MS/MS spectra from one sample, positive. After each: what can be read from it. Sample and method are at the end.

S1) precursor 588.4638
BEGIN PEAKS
124.0059, 16 (C2H6NO3S+)
334.2404, 100 (C17H36NO3S+)
352.2506, 74 (C17H38NO4S+)
570.4539, 22 (C33H64NO4S+)
588.4641, 8 (precursor)
END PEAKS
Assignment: Tentatively CCCCCCC=CCCCCCCCC(=O)NC(CS(=O)(=O)O)C(O)CCCCCCCCCCCCCC or a related isomer (C33H65NO5S, [M+H]+). Class: Fatty Acyls. Eluted at 13.8 min.
Ranked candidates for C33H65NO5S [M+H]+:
CCCCCCC=CCCCCCCCC(=O)NC(CS(=O)(=O)O)C(O)CCCCCCCCCCCCCC (0.59)
not listed (0.41)

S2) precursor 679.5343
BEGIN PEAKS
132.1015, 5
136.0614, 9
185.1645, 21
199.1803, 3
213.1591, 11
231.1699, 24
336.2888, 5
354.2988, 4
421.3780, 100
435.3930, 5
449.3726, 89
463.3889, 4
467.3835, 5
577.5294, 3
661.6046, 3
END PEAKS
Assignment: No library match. Tentative formulas, best first: C36H76N2O7P+ 0.19. Low-mass fragments fit 136.0614 C5H6N5+. Eluted at 13.8 min.

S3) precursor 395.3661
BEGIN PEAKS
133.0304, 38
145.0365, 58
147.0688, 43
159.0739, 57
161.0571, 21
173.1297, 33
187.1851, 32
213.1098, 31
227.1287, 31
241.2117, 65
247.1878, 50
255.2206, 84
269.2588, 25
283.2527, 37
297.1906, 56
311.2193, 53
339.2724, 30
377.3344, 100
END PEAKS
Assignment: Best ion formula, uncertain: C29H47+. This scan alone may not settle the call. Much of the strong signal is not assigned to this ion. Eluted at 13.9 min.

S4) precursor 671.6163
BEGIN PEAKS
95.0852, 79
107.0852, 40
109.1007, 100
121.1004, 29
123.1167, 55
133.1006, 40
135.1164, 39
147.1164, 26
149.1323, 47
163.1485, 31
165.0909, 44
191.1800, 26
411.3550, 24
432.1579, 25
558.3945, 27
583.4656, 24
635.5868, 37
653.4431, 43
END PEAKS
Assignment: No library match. Tentative formulas, best first: C41H83O6+ 0.32. Low-mass fragments fit 165.0909 C10H13O2+, 149.1323 C11H17+, 147.1164 C11H15+, 135.1164 C10H15+, 133.1006 C10H13+, 123.1167 C9H15+, 121.1004 C9H13+, 109.1007 C8H13+, 107.0852 C8H11+, 95.0852 C7H11+. Eluted at 13.9 min.

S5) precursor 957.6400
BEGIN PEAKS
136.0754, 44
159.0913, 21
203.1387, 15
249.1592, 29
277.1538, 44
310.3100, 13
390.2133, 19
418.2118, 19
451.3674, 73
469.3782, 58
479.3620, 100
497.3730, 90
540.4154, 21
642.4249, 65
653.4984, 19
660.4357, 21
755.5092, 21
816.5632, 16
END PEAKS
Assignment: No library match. No confident formula. Low-mass fragments fit 159.0913 C10H11N2+, 136.0754 C8H10NO+. Possible markers: 159.0913 (tryptophan immonium), 136.0754 (tyrosine immonium). Eluted at 13.9 min.

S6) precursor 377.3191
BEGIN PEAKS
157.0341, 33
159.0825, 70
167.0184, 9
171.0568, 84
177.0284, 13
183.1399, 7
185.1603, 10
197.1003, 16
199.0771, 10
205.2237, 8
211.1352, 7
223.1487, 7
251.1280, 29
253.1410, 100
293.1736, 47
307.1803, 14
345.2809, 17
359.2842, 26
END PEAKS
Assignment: Best ion formula, uncertain: C28H41+. This scan alone may not settle the call. Much of the strong signal is not assigned to this ion. Eluted at 13.9 min.

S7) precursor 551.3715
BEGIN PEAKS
135.1166, 6 (C10H15+)
203.1790, 19 (C15H23+)
221.0804, 100 (C12H13O4+)
225.0754, 34 (C11H13O5+)
275.1270, 7 (C16H19O4+)
277.1436, 10 (C16H21O4+)
279.1222, 37 (C15H19O5+)
291.1219, 17 (C16H19O5+)
293.1367, 18 (C16H21O5+)
347.1841, 14 (C20H27O5+)
357.2043, 7 (C22H29O4+)
359.1842, 15 (C21H27O5+)
409.2351, 9 (C26H33O4+)
425.2677, 18 (C27H37O4+)
427.2465, 78 (C26H35O5+)
483.3099, 41 (C30H43O5+)
495.3087, 8 (C31H43O5+)
533.2783, 32
END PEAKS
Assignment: Best ion formula, uncertain: C35H51O5+. Class: Prenol lipids. Eluted at 13.9 min.
Ranked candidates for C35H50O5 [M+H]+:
CC(C)=CCCC1(C)C(CC=C(C)C)CC2(CC=C(C)C)C(=O)C1(C(=O)C(C)C)C(=O)C1=C2OC(C)(C)C2OC12 (in silico) (0.06)
CC(C)=CCCC(C)=CCC12CC3C(C4OC4(C)C)C(CC=C(C)C)(C1=O)C(=O)C(C(=O)C(C)C)(C2=O)C3(C)C (0.04)
not listed (0.90)

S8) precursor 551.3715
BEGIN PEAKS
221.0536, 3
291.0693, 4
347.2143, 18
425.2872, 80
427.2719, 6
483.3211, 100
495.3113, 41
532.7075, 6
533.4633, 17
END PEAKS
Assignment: Best ion formula, uncertain: C35H51O5+. This scan alone may not settle the call. Eluted at 13.9 min.

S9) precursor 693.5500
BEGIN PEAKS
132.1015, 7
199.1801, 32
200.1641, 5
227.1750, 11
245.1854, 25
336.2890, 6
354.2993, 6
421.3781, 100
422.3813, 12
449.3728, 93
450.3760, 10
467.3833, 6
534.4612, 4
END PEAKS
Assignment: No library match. Tentative formulas, best first: C39H73N4O6+ 0.08. Low-mass fragments fit 132.1015 C6H14NO2+. Eluted at 13.9 min.

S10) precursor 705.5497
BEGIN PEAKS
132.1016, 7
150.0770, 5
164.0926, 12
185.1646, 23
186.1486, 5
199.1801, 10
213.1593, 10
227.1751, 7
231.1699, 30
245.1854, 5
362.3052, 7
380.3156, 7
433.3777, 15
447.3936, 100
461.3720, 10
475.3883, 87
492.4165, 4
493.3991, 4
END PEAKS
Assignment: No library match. No confident formula. Low-mass fragments fit 164.0926 C7H10N5+, 132.1016 C6H14NO2+. Eluted at 13.9 min.

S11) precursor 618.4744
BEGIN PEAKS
95.0850, 8 (C7H11+)
109.1008, 7 (C8H13+)
123.1165, 4 (C9H15+)
124.0059, 12 (C2H6NO3S+)
239.2364, 4
284.2579, 6 (C17H34NO2+)
334.2404, 100 (C17H36NO3S+)
352.2506, 41 (C17H38NO4S+)
582.4532, 4
600.4645, 63 (C34H66NO5S+)
618.4745, 6 (precursor)
END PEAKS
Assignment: Tentatively CCCCCCCCCCCC=CCCCCCCC(O)C(=O)NC(CS(=O)(=O)O)C(O)CCCCCCCCCC or a related isomer (C34H67NO6S, [M+H]+). Class: Fatty Acyls. Eluted at 14.0 min.

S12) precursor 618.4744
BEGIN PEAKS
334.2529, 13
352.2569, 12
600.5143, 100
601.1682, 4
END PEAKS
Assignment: Composition C34H68NO6S+; not identified further. This scan alone may not settle the call. Much of the strong signal is not assigned to this ion. Eluted at 14.0 min.

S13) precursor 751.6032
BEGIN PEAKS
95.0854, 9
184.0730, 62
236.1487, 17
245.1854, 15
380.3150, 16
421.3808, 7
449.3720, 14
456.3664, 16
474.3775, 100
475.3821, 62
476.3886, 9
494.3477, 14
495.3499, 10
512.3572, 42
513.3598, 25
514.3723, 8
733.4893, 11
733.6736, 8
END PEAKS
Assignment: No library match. No confident formula. Low-mass fragments fit 95.0854 C7H11+. Eluted at 14.0 min.

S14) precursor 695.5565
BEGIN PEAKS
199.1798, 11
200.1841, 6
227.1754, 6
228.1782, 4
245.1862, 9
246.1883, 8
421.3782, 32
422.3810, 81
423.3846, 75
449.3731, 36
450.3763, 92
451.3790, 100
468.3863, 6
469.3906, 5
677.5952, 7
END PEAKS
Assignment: Reads as inorganic or metal-containing ion. This scan alone may not settle the call. Eluted at 14.0 min.

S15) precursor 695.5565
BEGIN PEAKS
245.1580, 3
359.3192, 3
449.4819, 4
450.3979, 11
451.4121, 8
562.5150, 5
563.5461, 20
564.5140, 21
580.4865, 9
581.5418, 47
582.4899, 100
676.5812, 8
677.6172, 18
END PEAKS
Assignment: Reads as inorganic or metal-containing ion. This scan alone may not settle the call. Eluted at 14.0 min.

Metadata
Source given for the study: soil microbial community
Mass spectrometer: LTQ Orbitrap Velos Pro
Treatment: dry soil, no rewetting
Material: arid grassland soil
Method: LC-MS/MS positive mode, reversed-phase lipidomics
Time: 0 min after wet-up
Project: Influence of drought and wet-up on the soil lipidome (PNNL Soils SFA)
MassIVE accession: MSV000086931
